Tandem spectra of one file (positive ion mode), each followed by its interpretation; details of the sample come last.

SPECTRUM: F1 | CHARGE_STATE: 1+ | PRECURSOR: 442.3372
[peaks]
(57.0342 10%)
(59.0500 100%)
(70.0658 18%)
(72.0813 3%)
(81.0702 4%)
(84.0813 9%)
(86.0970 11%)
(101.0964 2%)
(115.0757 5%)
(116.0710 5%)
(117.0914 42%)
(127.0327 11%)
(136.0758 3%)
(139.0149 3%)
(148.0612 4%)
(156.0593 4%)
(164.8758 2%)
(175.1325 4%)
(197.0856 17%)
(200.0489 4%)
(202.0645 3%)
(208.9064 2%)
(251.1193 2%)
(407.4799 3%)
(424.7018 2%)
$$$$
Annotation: [M+NH4]+ of C21H44O8, probably PPG (7), CC(O)COC(C)COC(C)COC(C)COC(C)COC(C)COC(C)CO. Class: Organooxygen compounds. Confidence 0.86. It comes off at 3.0 min.
Structure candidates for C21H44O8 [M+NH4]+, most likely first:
- PPG (7), CC(O)COC(C)COC(C)COC(C)COC(C)COC(C)COC(C)CO: 86%
- other: 14%

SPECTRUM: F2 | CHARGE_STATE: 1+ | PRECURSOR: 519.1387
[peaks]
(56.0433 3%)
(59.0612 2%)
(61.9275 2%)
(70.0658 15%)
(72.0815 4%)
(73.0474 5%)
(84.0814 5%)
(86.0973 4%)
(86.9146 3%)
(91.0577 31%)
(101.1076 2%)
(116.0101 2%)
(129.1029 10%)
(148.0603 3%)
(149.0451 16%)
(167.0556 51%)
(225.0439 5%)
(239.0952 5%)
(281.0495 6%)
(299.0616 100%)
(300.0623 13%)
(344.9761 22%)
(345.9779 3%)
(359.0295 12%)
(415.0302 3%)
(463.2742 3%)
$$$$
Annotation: Reads as siloxane background ion. Confidence 0.95. It comes off at 3.0 min.

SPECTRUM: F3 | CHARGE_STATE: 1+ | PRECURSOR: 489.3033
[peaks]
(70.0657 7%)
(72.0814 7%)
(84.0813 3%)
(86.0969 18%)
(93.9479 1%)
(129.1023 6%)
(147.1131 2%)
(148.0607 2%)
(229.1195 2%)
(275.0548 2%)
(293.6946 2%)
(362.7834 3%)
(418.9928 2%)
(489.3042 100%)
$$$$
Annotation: Low-mass fragments fit 147.1131 C6H15N2O2+, 129.1023 C6H13N2O+, 86.0969 C5H12N+, 84.0813 C5H10N+, 72.0814 C4H10N+, 70.0657 C4H8N+. Often a marker: 86.0969 (leucine or isoleucine immonium), 84.0813 (lysine or pipecolate immonium), 70.0657 (proline immonium); isomers are possible. Ranked ion formulas (unconfirmed): C21H41N6O7+, score 0.09. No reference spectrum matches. It comes off at 3.0 min.

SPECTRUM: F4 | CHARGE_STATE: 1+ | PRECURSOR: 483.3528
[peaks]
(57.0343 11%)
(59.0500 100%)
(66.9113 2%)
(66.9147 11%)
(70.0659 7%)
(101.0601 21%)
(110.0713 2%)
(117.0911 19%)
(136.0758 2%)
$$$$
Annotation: [M+H]+ of C24H50O9; best candidate, uncertain: PPG (8), CC(O)COC(C)COC(C)COC(C)COC(C)COC(C)COC(C)COC(C)CO. Class: Organooxygen compounds. Confidence 0.57. It comes off at 3.0 min.
Structure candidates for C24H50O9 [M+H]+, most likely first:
- PPG (8), CC(O)COC(C)COC(C)COC(C)COC(C)COC(C)COC(C)COC(C)CO: 57%
- other: 43%

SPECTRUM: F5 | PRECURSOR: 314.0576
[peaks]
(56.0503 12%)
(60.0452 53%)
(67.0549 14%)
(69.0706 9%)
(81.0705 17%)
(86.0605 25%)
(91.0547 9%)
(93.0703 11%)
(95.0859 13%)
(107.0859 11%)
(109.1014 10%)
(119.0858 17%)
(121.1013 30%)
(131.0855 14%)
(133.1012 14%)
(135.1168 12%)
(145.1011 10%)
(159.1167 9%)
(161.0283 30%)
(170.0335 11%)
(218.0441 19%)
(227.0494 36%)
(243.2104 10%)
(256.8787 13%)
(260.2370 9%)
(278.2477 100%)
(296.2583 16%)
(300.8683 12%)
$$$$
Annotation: Low-mass fragments fit 109.1014 C8H13+, 107.0859 C8H11+, 95.0859 C7H11+, 93.0703 C7H9+, 91.0547 C7H7+, 86.0605 C4H8NO+, 81.0705 C6H9+, 67.0549 C5H7+. No confident formula. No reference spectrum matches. It comes off at 3.0 min.

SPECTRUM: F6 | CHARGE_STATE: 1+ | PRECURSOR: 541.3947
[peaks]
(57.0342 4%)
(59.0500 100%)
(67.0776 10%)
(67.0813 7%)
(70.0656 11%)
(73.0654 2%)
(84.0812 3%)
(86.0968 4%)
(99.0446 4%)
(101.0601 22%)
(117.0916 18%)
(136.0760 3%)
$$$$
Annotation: Low-mass fragments fit 117.0916 C6H13O2+, 101.0601 C5H9O2+, 70.0656 C4H8N+. No confident formula. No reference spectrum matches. It comes off at 3.1 min.

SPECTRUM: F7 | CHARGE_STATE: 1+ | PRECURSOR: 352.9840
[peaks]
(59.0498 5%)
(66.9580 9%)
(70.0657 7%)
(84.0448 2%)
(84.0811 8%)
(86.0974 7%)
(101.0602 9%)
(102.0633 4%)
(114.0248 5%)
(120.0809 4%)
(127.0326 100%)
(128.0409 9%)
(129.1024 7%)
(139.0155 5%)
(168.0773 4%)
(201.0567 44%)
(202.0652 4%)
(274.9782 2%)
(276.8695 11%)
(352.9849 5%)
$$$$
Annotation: Low-mass fragments fit 129.1024 C6H13N2O+, 101.0602 C5H9O2+, 84.0811 C5H10N+, 70.0657 C4H8N+. No confident formula. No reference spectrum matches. It comes off at 3.1 min.

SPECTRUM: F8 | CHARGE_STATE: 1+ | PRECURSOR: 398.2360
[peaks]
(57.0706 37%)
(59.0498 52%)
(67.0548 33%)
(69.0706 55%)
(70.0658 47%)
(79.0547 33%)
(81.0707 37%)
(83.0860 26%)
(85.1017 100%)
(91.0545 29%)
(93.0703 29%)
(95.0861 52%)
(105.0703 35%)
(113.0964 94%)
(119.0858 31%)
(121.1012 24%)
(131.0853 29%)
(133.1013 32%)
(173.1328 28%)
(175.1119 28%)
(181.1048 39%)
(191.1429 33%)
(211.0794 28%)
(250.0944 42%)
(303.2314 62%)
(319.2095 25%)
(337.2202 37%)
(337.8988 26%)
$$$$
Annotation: Low-mass fragments fit 113.0964 C7H13O+, 95.0861 C7H11+, 85.1017 C6H13+, 81.0707 C6H9+, 70.0658 C4H8N+, 69.0706 C5H9+, 59.0498 C3H7O+, 57.0706 C4H9+. Often a marker: 70.0658 (proline immonium); isomers are possible. No confident formula. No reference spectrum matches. It comes off at 3.1 min.

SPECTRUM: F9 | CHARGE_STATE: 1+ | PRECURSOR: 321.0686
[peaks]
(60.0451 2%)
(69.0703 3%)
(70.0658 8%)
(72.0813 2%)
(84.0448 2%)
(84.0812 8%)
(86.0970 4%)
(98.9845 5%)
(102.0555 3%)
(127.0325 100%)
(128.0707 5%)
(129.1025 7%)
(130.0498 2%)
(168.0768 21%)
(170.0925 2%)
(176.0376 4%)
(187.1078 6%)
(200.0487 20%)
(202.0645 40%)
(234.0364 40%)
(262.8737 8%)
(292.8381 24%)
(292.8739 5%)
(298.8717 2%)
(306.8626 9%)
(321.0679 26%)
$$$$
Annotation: Ion C10H17N4O4S2+, likely [M+H]+ of C10H16N4O4S2; structure open. Class: Carboxylic acids and derivatives. Confidence 0.87. It comes off at 3.1 min.
Structure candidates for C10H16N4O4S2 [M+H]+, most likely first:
- Cn1cnc(SSCC(N)C(=O)O)c1CC(N)C(=O)O (in silico): 21%
- other: 79%

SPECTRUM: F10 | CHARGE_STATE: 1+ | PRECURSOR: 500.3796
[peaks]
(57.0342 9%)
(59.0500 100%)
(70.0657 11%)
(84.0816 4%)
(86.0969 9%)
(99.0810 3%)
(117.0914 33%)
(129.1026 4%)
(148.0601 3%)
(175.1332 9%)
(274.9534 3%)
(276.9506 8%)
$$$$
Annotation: [M+NH4]+ of C24H50O9; best candidate, uncertain: PPG (8), CC(O)COC(C)COC(C)COC(C)COC(C)COC(C)COC(C)COC(C)CO. Class: Organooxygen compounds. Confidence 0.70. It comes off at 3.1 min.
Structure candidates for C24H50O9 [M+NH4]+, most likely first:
- PPG (8), CC(O)COC(C)COC(C)COC(C)COC(C)COC(C)COC(C)COC(C)CO: 70%
- CC(O)COC(C)COC(C)COC(C)COCC(C)OCC(C)OCC(C)OCC(C)O: 6%
- other: 24%

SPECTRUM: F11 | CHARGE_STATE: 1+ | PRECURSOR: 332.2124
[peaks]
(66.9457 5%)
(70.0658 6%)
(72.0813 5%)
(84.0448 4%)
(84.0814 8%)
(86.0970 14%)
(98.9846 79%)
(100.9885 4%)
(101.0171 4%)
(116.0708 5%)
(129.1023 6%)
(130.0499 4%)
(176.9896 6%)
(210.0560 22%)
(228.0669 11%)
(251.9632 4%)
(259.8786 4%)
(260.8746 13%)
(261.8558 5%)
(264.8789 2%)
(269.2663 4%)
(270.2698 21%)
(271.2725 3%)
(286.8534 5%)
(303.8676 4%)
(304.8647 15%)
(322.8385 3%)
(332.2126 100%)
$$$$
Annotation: Low-mass fragments fit 129.1023 C6H13N2O+, 116.0708 C5H10NO2+, 86.0970 C5H12N+, 84.0814 C5H10N+, 84.0448 C4H6NO+, 72.0813 C4H10N+, 70.0658 C4H8N+. Often a marker: 86.0970 (leucine or isoleucine immonium); isomers are possible. No confident formula. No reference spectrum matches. It comes off at 3.1 min.

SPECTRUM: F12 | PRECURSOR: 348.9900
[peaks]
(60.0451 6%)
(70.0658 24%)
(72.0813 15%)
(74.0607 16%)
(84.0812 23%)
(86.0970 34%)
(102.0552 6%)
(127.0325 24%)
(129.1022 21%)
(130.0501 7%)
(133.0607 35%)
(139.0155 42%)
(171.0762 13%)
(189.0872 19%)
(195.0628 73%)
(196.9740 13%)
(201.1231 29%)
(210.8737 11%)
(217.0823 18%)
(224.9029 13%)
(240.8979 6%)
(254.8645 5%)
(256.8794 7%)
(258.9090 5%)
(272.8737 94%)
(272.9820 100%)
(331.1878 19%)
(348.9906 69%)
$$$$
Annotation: Low-mass fragments fit 130.0501 C5H8NO3+, 129.1022 C6H13N2O+, 102.0552 C4H8NO2+, 86.0970 C5H12N+, 84.0812 C5H10N+, 74.0607 C3H8NO+, 72.0813 C4H10N+, 70.0658 C4H8N+. Often a marker: 86.0970 (leucine or isoleucine immonium), 84.0812 (lysine or pipecolate immonium), 70.0658 (proline immonium); isomers are possible. No confident formula. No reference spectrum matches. It comes off at 3.1 min.

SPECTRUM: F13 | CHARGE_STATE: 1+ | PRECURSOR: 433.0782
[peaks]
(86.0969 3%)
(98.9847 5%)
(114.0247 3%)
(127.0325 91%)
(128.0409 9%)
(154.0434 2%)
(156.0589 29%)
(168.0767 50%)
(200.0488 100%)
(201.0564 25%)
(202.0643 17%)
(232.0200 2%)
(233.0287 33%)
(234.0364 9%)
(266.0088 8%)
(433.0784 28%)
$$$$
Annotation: Ion C14H21N6O4S3+, likely [M+H]+ of C14H20N6O4S3; structure open. Confidence 0.88. It comes off at 3.1 min.
Structure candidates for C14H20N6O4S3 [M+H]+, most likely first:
- Cn1cnc(SSSc2ncn(C)c2CC(N)C(=O)O)c1CC(N)C(=O)O (in silico): 19%
- other: 81%

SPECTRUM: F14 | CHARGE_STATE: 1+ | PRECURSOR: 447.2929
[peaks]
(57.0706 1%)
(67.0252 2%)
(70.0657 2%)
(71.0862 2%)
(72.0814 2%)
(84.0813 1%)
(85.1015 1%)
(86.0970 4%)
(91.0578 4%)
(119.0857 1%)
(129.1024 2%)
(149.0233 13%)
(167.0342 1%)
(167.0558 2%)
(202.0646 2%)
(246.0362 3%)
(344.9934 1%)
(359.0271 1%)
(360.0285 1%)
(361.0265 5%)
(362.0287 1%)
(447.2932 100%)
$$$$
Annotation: Low-mass fragments fit 129.1024 C6H13N2O+, 86.0970 C5H12N+, 85.1015 C6H13+, 84.0813 C5H10N+, 72.0814 C4H10N+, 71.0862 C5H11+, 70.0657 C4H8N+, 57.0706 C4H9+. Often a marker: 86.0970 (leucine or isoleucine immonium), 70.0657 (proline immonium); isomers are possible. No confident formula. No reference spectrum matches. It comes off at 3.1 min.

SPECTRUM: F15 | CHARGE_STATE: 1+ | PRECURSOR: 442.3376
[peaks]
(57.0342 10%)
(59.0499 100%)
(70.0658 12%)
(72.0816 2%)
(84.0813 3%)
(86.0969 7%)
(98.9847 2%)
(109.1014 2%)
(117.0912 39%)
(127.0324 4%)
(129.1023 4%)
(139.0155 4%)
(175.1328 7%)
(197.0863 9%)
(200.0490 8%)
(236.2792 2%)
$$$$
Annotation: [M+NH4]+ of C21H44O8, probably PPG (7), CC(O)COC(C)COC(C)COC(C)COC(C)COC(C)COC(C)CO. Class: Organooxygen compounds. Confidence 0.74. It comes off at 3.1 min.
Structure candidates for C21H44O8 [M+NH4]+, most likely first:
- PPG (7), CC(O)COC(C)COC(C)COC(C)COC(C)COC(C)COC(C)CO: 74%
- other: 26%

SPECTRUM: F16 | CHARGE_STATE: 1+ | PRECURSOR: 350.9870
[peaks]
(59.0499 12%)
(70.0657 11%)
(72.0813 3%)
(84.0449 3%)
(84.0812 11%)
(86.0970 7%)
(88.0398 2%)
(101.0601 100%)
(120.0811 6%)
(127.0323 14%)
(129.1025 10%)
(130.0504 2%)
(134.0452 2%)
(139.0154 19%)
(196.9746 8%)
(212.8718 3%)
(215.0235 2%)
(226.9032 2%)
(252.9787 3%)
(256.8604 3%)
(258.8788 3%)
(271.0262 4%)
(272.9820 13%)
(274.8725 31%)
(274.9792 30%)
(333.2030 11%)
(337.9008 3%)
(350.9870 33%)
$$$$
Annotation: Low-mass fragments fit 129.1025 C6H13N2O+, 120.0811 C8H10N+, 101.0601 C5H9O2+, 86.0970 C5H12N+, 84.0812 C5H10N+, 70.0657 C4H8N+. No confident formula. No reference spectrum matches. It comes off at 3.1 min.

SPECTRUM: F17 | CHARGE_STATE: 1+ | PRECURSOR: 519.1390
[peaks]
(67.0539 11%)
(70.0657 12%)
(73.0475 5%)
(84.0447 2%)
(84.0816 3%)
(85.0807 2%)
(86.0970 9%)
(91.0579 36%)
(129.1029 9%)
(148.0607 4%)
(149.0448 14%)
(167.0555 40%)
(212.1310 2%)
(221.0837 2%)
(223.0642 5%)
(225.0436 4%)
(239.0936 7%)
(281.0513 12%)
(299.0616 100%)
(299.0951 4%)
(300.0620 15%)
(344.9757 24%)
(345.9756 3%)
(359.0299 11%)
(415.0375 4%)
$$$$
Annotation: Low-mass fragments fit 149.0448 C5H9O5+, 129.1029 C6H13N2O+, 86.0970 C5H12N+, 70.0657 C4H8N+, 67.0539 C5H7+. No confident formula. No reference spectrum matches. It comes off at 3.1 min.

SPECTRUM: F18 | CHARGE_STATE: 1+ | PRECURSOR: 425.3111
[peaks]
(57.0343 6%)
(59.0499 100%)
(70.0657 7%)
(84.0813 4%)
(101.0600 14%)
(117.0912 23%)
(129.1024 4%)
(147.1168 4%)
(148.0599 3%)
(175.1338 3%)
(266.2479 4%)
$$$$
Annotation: [M+H]+ of C21H44O8, probably PPG (7), CC(O)COC(C)COC(C)COC(C)COC(C)COC(C)COC(C)CO. Class: Organooxygen compounds. Confidence 0.72. It comes off at 3.1 min.
Structure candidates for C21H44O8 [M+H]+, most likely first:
- PPG (7), CC(O)COC(C)COC(C)COC(C)COC(C)COC(C)COC(C)CO: 72%
- other: 28%

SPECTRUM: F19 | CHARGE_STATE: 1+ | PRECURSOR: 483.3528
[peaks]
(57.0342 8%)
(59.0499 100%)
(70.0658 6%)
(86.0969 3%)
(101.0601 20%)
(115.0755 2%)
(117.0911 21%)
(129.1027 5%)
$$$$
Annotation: [M+H]+ of C24H50O9; best candidate, uncertain: PPG (8), CC(O)COC(C)COC(C)COC(C)COC(C)COC(C)COC(C)COC(C)CO. Confidence 0.58. It comes off at 3.1 min.
Structure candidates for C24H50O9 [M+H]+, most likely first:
- PPG (8), CC(O)COC(C)COC(C)COC(C)COC(C)COC(C)COC(C)COC(C)CO: 58%
- other: 42%

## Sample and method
Species: Bathymodiolus azoricus
Mass spectrometer: Q Exactive
Preparation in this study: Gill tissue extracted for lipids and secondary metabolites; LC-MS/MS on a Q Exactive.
Material: gill tissue
Project: Bathymodiolus comp
Tags: metabolomics
